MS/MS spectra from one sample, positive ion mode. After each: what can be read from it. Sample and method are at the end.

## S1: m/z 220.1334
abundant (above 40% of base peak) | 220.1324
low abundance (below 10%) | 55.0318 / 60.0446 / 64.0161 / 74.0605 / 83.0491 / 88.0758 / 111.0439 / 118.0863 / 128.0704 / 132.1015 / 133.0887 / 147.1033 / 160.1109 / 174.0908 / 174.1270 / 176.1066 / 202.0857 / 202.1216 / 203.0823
Tentative composition C13H18NO2+. RT = 1.0 min.
Peak formulas, by exact mass: 60.0446 C2H6NO+; 74.0605 C3H8NO+; 83.0491 C5H7O+; 88.0758 C4H10NO+; 111.0439 C6H7O2+; 118.0863 C5H12NO2+; 128.0704 C6H10NO2+ (loss of C7H8); 132.1015 C6H14NO2+ (loss of C7H4); 174.0908 C11H12NO+ (loss of C2H6O); 176.1066 C11H14NO+ (loss of C2H4O); 220.1324 precursor

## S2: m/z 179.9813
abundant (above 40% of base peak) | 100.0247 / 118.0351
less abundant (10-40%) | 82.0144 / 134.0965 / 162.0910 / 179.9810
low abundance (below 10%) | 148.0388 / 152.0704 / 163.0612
Precursor loses SO3 to 100.0247. RT = 1.0 min

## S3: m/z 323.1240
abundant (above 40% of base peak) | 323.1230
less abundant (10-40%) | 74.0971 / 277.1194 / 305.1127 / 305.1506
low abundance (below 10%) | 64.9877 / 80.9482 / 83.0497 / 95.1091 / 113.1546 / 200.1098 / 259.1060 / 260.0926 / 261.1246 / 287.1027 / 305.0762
Ion formula C15H19N2O6+; adduct and structure open. RT = 1.0 min.
Peak formulas, by exact mass: 64.9877 HO4+; 74.0971 C4H12N+; 83.0497 C5H7O+; 259.1060 C11H17NO6+•; 260.0926 C14H14NO4+ (loss of CH5NO2); 261.1246 C14H17N2O3+ (loss of CH2O3); 277.1194 C14H17N2O4+ (loss of CH2O2); 287.1027 C15H15N2O4+ (loss of 2 H2O); 323.1230 precursor

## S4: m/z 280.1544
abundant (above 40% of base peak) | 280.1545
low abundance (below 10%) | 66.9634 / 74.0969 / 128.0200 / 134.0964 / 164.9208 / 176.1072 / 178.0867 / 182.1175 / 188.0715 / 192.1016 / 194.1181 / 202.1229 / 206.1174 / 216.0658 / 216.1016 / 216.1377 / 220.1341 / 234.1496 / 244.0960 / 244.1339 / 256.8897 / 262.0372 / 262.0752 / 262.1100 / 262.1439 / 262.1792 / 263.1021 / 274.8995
Tentative composition C15H22NO4+. RT = 1.0 min.
Peak formulas, by exact mass: 74.0969 C4H12N+; 134.0964 C9H12N+; 176.1072 C11H14NO+; 178.0867 C10H12NO2+; 182.1175 C10H16NO2+ (loss of C5H6O2); 192.1016 C11H14NO2+ (loss of C4H8O2); 194.1181 C11H16NO2+ (loss of C4H6O2); 202.1229 C13H16NO+ (loss of C2H6O3); 206.1174 C12H16NO2+ (loss of C3H6O2); 216.1016 C13H14NO2+ (loss of C2H8O2); 220.1341 C13H18NO2+ (loss of C2H4O2); 234.1496 C14H20NO2+ (loss of CH2O2); 244.1339 C15H18NO2+ (loss of 2 H2O); 262.1439 C15H20NO3+ (loss of H2O); 280.1545 precursor

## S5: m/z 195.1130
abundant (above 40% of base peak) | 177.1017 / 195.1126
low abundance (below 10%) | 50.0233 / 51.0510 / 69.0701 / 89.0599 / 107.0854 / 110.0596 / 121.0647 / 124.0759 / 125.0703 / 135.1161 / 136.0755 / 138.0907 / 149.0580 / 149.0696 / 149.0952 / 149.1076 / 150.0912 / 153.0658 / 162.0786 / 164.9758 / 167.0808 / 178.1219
Ion formula C10H15N2O2+; adduct and structure open. A better scan would help confirm this. RT = 1.1 min

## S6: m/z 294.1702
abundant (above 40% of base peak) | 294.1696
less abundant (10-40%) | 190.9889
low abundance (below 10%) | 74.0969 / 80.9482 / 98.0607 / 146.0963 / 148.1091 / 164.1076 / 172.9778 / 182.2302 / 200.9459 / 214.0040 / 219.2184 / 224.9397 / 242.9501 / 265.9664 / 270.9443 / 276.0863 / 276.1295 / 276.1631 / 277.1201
Tentative composition C16H24NO4+. Another ion of the same compound would help confirm this. RT = 1.1 min

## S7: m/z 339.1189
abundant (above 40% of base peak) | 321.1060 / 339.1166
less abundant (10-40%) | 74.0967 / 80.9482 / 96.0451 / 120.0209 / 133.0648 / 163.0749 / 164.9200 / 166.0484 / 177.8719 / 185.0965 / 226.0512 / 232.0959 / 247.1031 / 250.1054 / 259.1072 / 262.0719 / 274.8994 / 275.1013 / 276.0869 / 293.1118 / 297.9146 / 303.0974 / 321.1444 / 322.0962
Tentative composition C15H19N2O7+. A better scan would help confirm this. RT = 1.1 min

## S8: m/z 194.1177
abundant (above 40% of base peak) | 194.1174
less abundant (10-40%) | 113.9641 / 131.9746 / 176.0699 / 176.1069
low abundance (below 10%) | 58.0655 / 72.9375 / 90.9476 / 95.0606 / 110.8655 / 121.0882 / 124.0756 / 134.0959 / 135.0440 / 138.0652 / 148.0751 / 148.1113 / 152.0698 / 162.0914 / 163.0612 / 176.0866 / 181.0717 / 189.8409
Tentative composition C11H16NO2+. RT = 1.1 min

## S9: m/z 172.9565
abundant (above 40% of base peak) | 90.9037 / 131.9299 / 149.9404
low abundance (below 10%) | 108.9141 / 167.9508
Likely inorganic or metal-containing ion. RT = 1.1 min

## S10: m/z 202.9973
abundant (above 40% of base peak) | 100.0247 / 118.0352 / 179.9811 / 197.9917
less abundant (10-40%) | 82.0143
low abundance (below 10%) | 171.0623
Reads as magnesium adduct ion (MgC4H7N2O4S+). RT = 1.1 min

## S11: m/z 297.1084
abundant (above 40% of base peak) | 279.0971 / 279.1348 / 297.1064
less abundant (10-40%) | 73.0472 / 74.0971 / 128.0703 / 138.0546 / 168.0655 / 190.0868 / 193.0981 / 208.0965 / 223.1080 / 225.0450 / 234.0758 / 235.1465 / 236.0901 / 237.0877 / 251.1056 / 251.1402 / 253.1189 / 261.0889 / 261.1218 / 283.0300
Ion formula C13H17N2O6+; adduct and structure open. A better scan would help confirm this. RT = 1.1 min

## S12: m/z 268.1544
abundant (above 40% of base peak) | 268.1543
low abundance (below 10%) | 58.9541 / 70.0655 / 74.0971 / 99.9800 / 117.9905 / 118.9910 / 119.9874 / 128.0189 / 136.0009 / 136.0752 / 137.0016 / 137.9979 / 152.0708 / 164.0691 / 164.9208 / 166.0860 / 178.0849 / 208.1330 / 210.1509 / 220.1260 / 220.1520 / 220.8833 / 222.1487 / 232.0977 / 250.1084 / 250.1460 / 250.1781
Tentative composition C14H22NO4+. RT = 1.1 min

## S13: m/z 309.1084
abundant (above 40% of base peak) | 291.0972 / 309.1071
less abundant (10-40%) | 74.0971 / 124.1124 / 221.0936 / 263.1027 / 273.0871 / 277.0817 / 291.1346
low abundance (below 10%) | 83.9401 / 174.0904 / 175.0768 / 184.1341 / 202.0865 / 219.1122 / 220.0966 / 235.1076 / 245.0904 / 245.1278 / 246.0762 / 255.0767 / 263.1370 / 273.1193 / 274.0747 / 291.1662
Likely formula C14H16N2O6 ([M+H]+, ion C14H17N2O6+). RT = 1.1 min.
Ranked candidates for C14H16N2O6 [M+H]+: Indicaxanthin, O=C([O-])C1=CC(=CC=[N+]2CCCC2C(=O)O)CC(C(=O)O)N1: 0.15; O=CNC1=C(O)CC2C(=O)C(C(=O)O)C(O)N(C3CC3)C2=C1: 0.03; not listed: 0.82
Peak formulas, by exact mass: 74.0971 C4H12N+; 124.1124 C8H14N+; 175.0768 C11H11O2+; 202.0865 C12H12NO2+; 220.0966 C12H14NO3+ (loss of C2H3NO3); 221.0936 C11H13N2O3+ (loss of C3H4O3); 235.1076 C12H15N2O3+ (loss of C2H2O3); 245.0904 C10H15NO6+•; 246.0762 C13H12NO4+ (loss of CH5NO2); 255.0767 C14H11N2O3+ (loss of 3 H2O); 263.1027 C13H15N2O4+ (loss of CH2O2); 273.0871 C14H13N2O4+ (loss of 2 H2O); 277.0817 C13H13N2O5+ (loss of CH4O); 309.1071 precursor

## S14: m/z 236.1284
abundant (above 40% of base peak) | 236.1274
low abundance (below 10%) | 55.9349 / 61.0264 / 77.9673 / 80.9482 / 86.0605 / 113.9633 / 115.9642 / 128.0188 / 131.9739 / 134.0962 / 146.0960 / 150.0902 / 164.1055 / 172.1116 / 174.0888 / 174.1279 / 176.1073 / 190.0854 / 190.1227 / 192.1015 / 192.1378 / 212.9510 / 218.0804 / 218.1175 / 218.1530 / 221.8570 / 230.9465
Ion formula C13H18NO3+; adduct and structure open. RT = 1.1 min

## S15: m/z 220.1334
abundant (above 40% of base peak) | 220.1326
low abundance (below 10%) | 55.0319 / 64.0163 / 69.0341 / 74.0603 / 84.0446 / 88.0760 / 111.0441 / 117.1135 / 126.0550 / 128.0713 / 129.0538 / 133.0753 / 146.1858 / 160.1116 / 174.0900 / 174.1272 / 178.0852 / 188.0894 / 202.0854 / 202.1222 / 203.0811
Ion formula C13H18NO2+; adduct and structure open. A better scan would help confirm this. RT = 1.1 min

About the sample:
Source given for the study: environmental samples
Instrument: Q Exactive
Setting: shipboard incubation experiment
Material: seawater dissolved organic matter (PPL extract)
Method: LC-MS/MS positive mode, Q Exactive
Dataset: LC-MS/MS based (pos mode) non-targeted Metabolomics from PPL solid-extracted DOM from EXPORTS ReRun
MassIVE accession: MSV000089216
